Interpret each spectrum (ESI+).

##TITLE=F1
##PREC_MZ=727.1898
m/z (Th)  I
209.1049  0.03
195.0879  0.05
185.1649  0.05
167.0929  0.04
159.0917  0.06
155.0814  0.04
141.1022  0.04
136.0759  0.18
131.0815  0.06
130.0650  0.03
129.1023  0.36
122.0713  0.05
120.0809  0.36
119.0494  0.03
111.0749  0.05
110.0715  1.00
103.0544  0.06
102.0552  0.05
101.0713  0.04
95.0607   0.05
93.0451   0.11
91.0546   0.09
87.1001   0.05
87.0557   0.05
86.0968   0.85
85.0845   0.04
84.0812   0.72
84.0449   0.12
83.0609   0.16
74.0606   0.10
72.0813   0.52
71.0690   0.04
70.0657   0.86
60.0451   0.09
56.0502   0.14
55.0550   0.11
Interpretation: By mass alone: 159.0917 C10H11N2+, 131.0815 C5H11N2O2+, 122.0713 C6H8N3+, 120.0809 C8H10N+, 110.0715 C5H8N3+, 103.0544 C8H7+, 93.0451 C5H5N2+, 91.0546 C7H7+, 87.0557 C3H7N2O+, 86.0968 C5H12N+, 84.0812 C5H10N+, 84.0449 C4H6NO+, 83.0609 C4H7N2+, 74.0606 C3H8NO+, 72.0813 C4H10N+, 70.0657 C4H8N+, 60.0451 C2H6NO+, 56.0502 C3H6N+, 55.0550 C4H7+. Formula candidates: C22H40N4O21P+ (score 0.14, explains 100%). Retention 352 s.

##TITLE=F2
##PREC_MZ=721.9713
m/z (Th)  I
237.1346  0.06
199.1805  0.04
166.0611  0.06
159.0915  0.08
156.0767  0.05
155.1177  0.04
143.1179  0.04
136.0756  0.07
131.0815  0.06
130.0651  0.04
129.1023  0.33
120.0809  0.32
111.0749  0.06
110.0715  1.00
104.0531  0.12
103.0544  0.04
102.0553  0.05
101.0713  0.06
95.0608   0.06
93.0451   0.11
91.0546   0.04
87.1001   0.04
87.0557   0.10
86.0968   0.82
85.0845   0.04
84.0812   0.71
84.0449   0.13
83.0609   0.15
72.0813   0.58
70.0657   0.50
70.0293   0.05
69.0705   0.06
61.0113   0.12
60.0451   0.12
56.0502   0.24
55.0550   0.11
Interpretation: By mass alone: 159.0915 C10H11N2+, 156.0767 C6H10N3O2+, 131.0815 C5H11N2O2+, 120.0809 C8H10N+, 110.0715 C5H8N3+, 102.0553 C4H8NO2+, 101.0713 C4H9N2O+, 95.0608 C5H7N2+, 93.0451 C5H5N2+, 87.0557 C3H7N2O+, 86.0968 C5H12N+, 84.0812 C5H10N+, 84.0449 C4H6NO+, 83.0609 C4H7N2+, 72.0813 C4H10N+, 70.0657 C4H8N+, 69.0705 C5H9+, 60.0451 C2H6NO+, 56.0502 C3H6N+, 55.0550 C4H7+. Retention 354 s.

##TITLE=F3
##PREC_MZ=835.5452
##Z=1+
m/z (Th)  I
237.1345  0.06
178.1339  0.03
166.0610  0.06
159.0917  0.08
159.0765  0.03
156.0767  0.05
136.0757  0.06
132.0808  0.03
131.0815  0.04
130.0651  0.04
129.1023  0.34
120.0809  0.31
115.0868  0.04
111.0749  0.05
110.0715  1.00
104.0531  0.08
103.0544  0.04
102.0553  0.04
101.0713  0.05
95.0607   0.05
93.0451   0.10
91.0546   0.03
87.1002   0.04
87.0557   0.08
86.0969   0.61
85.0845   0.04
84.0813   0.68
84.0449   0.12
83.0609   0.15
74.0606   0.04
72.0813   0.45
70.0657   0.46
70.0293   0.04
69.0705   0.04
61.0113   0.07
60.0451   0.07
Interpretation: By mass alone: 159.0917 C10H11N2+, 156.0767 C6H10N3O2+, 120.0809 C8H10N+, 110.0715 C5H8N3+, 93.0451 C5H5N2+, 87.0557 C3H7N2O+, 86.0969 C5H12N+, 84.0813 C5H10N+, 84.0449 C4H6NO+, 83.0609 C4H7N2+, 72.0813 C4H10N+, 70.0657 C4H8N+, 60.0451 C2H6NO+. Retention 351 s.

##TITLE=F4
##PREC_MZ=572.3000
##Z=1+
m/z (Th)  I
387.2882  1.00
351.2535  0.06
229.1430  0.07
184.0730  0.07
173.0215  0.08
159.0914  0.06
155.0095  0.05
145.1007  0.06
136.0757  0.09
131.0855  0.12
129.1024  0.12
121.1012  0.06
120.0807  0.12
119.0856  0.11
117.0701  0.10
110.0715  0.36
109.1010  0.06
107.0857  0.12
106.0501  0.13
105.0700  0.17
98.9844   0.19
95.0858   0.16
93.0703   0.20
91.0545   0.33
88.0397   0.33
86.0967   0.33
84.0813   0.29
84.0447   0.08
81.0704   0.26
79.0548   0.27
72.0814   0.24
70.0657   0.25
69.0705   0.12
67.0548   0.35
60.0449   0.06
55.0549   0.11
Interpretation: Ion formula probably C28H47NO9P+. Retention 348 s.
Peak formulas, by exact mass: 55.0549 = C4H7+; 60.0449 = C2H6NO+; 67.0548 = C5H7+; 69.0705 = C5H9+; 70.0657 = C4H8N+; 72.0814 = C4H10N+; 79.0548 = C6H7+; 81.0704 = C6H9+; 84.0447 = C4H6NO+; 84.0813 = C5H10N+; 86.0967 = C5H12N+; 88.0397 = C3H6NO2+; 91.0545 = C7H7+; 93.0703 = C7H9+; 95.0858 = C7H11+; 98.9844 = H4O4P+; 105.0700 = C8H9+; 106.0501 = C3H8NO3+; 107.0857 = C8H11+; 109.1010 = C8H13+; 117.0701 = C9H9+; 119.0856 = C9H11+; 120.0807 = C8H10N+; 121.1012 = C9H13+; 131.0855 = C10H11+; 136.0757 = C8H10NO+; 145.1007 = C11H13+; 173.0215 = C3H10O6P+; 184.0730 = C5H15NO4P+; 229.1430 = C12H21O4+; 351.2535 = C21H35O4+

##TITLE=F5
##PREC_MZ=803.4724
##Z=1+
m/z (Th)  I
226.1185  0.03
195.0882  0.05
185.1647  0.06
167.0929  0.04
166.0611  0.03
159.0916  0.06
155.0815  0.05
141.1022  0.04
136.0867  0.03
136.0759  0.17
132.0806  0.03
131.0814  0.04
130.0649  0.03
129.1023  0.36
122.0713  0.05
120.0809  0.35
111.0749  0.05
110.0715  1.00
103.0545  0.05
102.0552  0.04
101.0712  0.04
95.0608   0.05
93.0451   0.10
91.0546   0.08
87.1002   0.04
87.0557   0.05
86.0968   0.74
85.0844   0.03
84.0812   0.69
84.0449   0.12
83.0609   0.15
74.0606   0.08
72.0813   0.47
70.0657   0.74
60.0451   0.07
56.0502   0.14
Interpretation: By mass alone: 159.0916 C10H11N2+, 122.0713 C6H8N3+, 120.0809 C8H10N+, 110.0715 C5H8N3+, 103.0545 C8H7+, 95.0608 C5H7N2+, 93.0451 C5H5N2+, 91.0546 C7H7+, 86.0968 C5H12N+, 84.0812 C5H10N+, 84.0449 C4H6NO+, 83.0609 C4H7N2+, 74.0606 C3H8NO+, 72.0813 C4H10N+, 70.0657 C4H8N+, 60.0451 C2H6NO+, 56.0502 C3H6N+. Retention 352 s.

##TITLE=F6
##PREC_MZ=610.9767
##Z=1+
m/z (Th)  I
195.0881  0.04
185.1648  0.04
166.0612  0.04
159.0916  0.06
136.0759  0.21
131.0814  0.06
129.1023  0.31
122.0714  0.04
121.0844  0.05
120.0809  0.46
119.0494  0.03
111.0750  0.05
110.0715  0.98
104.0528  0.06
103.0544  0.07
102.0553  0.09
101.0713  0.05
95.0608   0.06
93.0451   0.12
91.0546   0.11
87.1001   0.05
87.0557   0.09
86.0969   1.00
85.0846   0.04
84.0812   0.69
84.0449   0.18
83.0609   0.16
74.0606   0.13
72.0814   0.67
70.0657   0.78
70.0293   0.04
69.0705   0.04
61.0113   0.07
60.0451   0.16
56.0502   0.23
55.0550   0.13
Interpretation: By mass alone: 159.0916 C10H11N2+, 131.0814 C5H11N2O2+, 120.0809 C8H10N+, 110.0715 C5H8N3+, 103.0544 C8H7+, 102.0553 C4H8NO2+, 95.0608 C5H7N2+, 93.0451 C5H5N2+, 91.0546 C7H7+, 87.0557 C3H7N2O+, 86.0969 C5H12N+, 84.0812 C5H10N+, 84.0449 C4H6NO+, 83.0609 C4H7N2+, 74.0606 C3H8NO+, 72.0814 C4H10N+, 70.0657 C4H8N+, 60.0451 C2H6NO+, 56.0502 C3H6N+, 55.0550 C4H7+. Retention 355 s.

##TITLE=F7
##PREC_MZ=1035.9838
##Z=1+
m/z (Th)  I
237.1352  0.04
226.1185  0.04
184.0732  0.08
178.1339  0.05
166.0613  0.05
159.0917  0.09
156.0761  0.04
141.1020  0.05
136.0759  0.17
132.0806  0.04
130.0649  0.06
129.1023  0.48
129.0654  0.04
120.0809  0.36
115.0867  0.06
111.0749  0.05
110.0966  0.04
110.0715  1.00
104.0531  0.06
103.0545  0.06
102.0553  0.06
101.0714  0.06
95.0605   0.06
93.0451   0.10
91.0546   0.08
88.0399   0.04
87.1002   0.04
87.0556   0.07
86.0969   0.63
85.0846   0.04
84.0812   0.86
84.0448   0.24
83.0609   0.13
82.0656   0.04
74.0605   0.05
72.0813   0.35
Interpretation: By mass alone: 159.0917 C10H11N2+, 130.0649 C9H8N+, 120.0809 C8H10N+, 115.0867 C5H11N2O+, 110.0715 C5H8N3+, 103.0545 C8H7+, 102.0553 C4H8NO2+, 101.0714 C4H9N2O+, 95.0605 C5H7N2+, 93.0451 C5H5N2+, 91.0546 C7H7+, 87.0556 C3H7N2O+, 86.0969 C5H12N+, 84.0812 C5H10N+, 84.0448 C4H6NO+, 83.0609 C4H7N2+, 74.0605 C3H8NO+, 72.0813 C4H10N+. Retention 348 s.

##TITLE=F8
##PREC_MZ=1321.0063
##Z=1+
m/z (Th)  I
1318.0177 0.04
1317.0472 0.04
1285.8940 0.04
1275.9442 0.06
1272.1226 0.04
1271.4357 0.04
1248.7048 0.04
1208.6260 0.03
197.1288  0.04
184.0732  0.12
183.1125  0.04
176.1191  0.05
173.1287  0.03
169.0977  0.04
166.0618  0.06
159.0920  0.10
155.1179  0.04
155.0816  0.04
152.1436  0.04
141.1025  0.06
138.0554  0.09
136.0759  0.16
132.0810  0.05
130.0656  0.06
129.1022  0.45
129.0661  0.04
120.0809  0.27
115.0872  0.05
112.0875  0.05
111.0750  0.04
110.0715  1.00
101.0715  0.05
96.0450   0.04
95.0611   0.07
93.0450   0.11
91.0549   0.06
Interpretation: By mass alone: 159.0920 C10H11N2+, 138.0554 C7H8NO2+, 132.0810 C9H10N+, 130.0656 C9H8N+, 120.0809 C8H10N+, 115.0872 C5H11N2O+, 110.0715 C5H8N3+, 101.0715 C4H9N2O+, 95.0611 C5H7N2+, 93.0450 C5H5N2+, 91.0549 C7H7+. Retention 347 s.

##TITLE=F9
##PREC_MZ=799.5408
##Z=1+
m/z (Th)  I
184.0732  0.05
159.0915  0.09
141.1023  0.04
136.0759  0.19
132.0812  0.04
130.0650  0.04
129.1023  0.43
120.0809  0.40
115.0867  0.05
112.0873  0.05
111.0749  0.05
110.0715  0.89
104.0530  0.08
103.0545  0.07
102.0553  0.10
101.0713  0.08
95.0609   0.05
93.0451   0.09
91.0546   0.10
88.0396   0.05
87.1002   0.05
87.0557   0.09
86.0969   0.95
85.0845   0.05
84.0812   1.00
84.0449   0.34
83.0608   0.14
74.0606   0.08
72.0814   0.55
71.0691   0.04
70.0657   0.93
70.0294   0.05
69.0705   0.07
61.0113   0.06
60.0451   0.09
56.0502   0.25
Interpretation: By mass alone: 159.0915 C10H11N2+, 120.0809 C8H10N+, 110.0715 C5H8N3+, 103.0545 C8H7+, 102.0553 C4H8NO2+, 101.0713 C4H9N2O+, 93.0451 C5H5N2+, 91.0546 C7H7+, 88.0396 C3H6NO2+, 87.0557 C3H7N2O+, 86.0969 C5H12N+, 84.0812 C5H10N+, 84.0449 C4H6NO+, 83.0608 C4H7N2+, 74.0606 C3H8NO+, 72.0814 C4H10N+, 70.0657 C4H8N+, 70.0294 C3H4NO+, 69.0705 C5H9+, 60.0451 C2H6NO+, 56.0502 C3H6N+. Retention 353 s.

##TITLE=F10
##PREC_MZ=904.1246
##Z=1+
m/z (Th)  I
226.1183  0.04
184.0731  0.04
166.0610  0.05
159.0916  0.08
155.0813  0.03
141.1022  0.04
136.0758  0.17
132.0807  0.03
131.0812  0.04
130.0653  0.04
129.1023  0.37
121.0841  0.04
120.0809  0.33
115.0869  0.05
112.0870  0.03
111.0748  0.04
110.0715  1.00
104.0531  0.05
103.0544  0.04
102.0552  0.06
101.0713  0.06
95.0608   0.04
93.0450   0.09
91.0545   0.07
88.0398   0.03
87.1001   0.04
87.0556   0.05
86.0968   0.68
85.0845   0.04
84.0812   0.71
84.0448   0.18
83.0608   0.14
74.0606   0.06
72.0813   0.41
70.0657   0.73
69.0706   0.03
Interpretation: By mass alone: 159.0916 C10H11N2+, 120.0809 C8H10N+, 110.0715 C5H8N3+, 102.0552 C4H8NO2+, 101.0713 C4H9N2O+, 93.0450 C5H5N2+, 91.0545 C7H7+, 87.0556 C3H7N2O+, 86.0968 C5H12N+, 84.0812 C5H10N+, 84.0448 C4H6NO+, 83.0608 C4H7N2+, 74.0606 C3H8NO+, 72.0813 C4H10N+, 70.0657 C4H8N+. Retention 346 s.

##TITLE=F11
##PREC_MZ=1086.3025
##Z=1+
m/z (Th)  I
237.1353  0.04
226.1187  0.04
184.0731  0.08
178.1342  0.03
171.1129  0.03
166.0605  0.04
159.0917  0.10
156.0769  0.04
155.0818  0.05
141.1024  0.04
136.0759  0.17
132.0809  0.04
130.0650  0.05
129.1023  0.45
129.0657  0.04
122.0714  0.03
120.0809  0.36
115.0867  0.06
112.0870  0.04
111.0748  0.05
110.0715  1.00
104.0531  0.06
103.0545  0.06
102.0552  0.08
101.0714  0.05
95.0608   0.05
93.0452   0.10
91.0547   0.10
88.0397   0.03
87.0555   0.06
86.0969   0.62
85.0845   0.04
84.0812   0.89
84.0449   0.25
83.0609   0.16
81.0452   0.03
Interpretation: By mass alone: 159.0917 C10H11N2+, 130.0650 C9H8N+, 120.0809 C8H10N+, 115.0867 C5H11N2O+, 110.0715 C5H8N3+, 103.0545 C8H7+, 102.0552 C4H8NO2+, 93.0452 C5H5N2+, 91.0547 C7H7+, 87.0555 C3H7N2O+, 86.0969 C5H12N+, 84.0812 C5H10N+, 84.0449 C4H6NO+, 83.0609 C4H7N2+. Retention 348 s.

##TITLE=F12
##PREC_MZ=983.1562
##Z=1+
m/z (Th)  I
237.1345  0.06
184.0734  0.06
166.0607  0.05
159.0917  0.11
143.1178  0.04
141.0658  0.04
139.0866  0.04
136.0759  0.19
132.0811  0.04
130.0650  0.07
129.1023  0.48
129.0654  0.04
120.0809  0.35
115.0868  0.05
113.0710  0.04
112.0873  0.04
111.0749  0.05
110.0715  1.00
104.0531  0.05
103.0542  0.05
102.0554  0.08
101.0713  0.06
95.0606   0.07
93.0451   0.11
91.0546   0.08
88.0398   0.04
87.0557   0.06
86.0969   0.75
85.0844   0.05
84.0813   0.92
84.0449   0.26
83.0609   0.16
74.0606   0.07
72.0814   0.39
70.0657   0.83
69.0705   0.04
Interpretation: By mass alone: 159.0917 C10H11N2+, 130.0650 C9H8N+, 120.0809 C8H10N+, 115.0868 C5H11N2O+, 110.0715 C5H8N3+, 102.0554 C4H8NO2+, 101.0713 C4H9N2O+, 95.0606 C5H7N2+, 93.0451 C5H5N2+, 91.0546 C7H7+, 87.0557 C3H7N2O+, 86.0969 C5H12N+, 84.0813 C5H10N+, 84.0449 C4H6NO+, 83.0609 C4H7N2+, 74.0606 C3H8NO+, 72.0814 C4H10N+, 70.0657 C4H8N+. Retention 349 s.

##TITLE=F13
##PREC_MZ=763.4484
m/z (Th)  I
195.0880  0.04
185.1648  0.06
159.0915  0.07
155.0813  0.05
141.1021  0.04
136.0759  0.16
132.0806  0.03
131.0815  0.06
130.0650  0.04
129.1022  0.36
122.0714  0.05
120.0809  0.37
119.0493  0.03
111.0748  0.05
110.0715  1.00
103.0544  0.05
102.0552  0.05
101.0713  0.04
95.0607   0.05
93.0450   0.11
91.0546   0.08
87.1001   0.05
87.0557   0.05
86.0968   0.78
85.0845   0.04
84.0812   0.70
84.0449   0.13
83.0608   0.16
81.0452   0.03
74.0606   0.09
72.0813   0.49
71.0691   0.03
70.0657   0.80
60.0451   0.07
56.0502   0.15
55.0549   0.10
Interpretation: By mass alone: 159.0915 C10H11N2+, 131.0815 C5H11N2O2+, 120.0809 C8H10N+, 110.0715 C5H8N3+, 103.0544 C8H7+, 93.0450 C5H5N2+, 91.0546 C7H7+, 86.0968 C5H12N+, 84.0812 C5H10N+, 84.0449 C4H6NO+, 83.0608 C4H7N2+, 74.0606 C3H8NO+, 72.0813 C4H10N+, 70.0657 C4H8N+, 60.0451 C2H6NO+, 56.0502 C3H6N+, 55.0549 C4H7+. Retention 352 s.

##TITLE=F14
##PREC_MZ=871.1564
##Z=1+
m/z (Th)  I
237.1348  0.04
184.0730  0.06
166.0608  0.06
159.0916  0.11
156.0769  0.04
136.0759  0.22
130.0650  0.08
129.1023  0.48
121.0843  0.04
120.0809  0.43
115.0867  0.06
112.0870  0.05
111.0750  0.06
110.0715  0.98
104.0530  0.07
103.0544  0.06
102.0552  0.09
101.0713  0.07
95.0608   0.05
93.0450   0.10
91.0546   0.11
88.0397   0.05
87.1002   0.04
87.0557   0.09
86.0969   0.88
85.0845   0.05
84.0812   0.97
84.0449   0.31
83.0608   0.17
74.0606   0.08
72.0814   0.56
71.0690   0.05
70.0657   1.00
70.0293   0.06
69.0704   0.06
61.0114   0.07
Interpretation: By mass alone: 159.0916 C10H11N2+, 130.0650 C9H8N+, 120.0809 C8H10N+, 115.0867 C5H11N2O+, 110.0715 C5H8N3+, 103.0544 C8H7+, 102.0552 C4H8NO2+, 101.0713 C4H9N2O+, 95.0608 C5H7N2+, 93.0450 C5H5N2+, 91.0546 C7H7+, 88.0397 C3H6NO2+, 87.0557 C3H7N2O+, 86.0969 C5H12N+, 84.0812 C5H10N+, 84.0449 C4H6NO+, 83.0608 C4H7N2+, 74.0606 C3H8NO+, 72.0814 C4H10N+, 70.0657 C4H8N+, 70.0293 C3H4NO+, 69.0704 C5H9+. Retention 348 s.

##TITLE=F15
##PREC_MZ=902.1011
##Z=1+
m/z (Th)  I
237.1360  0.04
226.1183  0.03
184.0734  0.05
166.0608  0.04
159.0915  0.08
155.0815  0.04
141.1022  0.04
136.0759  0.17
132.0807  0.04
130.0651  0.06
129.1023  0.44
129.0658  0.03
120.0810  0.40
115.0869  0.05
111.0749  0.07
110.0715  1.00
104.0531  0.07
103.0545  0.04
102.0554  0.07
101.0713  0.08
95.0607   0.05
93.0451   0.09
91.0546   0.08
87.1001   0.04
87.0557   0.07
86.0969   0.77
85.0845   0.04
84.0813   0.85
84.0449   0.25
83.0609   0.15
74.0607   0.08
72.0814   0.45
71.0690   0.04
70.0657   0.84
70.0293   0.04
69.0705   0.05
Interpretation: By mass alone: 159.0915 C10H11N2+, 130.0651 C9H8N+, 120.0810 C8H10N+, 110.0715 C5H8N3+, 102.0554 C4H8NO2+, 101.0713 C4H9N2O+, 95.0607 C5H7N2+, 93.0451 C5H5N2+, 91.0546 C7H7+, 87.0557 C3H7N2O+, 86.0969 C5H12N+, 84.0813 C5H10N+, 84.0449 C4H6NO+, 83.0609 C4H7N2+, 74.0607 C3H8NO+, 72.0814 C4H10N+, 70.0657 C4H8N+, 69.0705 C5H9+. Retention 348 s.

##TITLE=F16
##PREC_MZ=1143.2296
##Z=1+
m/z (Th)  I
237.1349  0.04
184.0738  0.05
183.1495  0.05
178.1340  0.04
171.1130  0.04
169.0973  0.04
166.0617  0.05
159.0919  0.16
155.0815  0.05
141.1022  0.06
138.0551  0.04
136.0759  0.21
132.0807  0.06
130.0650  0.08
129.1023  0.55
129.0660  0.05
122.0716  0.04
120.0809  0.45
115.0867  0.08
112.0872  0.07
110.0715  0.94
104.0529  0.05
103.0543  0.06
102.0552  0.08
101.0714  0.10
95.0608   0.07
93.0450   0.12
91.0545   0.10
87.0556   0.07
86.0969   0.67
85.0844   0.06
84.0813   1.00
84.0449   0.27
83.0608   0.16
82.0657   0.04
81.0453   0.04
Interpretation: By mass alone: 159.0919 C10H11N2+, 132.0807 C9H10N+, 130.0650 C9H8N+, 129.0660 C5H9N2O2+, 120.0809 C8H10N+, 115.0867 C5H11N2O+, 112.0872 C5H10N3+, 110.0715 C5H8N3+, 103.0543 C8H7+, 102.0552 C4H8NO2+, 101.0714 C4H9N2O+, 95.0608 C5H7N2+, 93.0450 C5H5N2+, 91.0545 C7H7+, 87.0556 C3H7N2O+, 86.0969 C5H12N+, 84.0813 C5H10N+, 84.0449 C4H6NO+, 83.0608 C4H7N2+. Retention 355 s.

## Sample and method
Species: Golden Syrian hamster
Acquired on: Q Exactive Plus
Study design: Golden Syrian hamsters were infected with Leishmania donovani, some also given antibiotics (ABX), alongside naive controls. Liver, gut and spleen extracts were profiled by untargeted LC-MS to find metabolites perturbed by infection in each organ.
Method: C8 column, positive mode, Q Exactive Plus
Health: infected with Leishmania donovani
Material: spleen
Treatment: antibiotics
Project: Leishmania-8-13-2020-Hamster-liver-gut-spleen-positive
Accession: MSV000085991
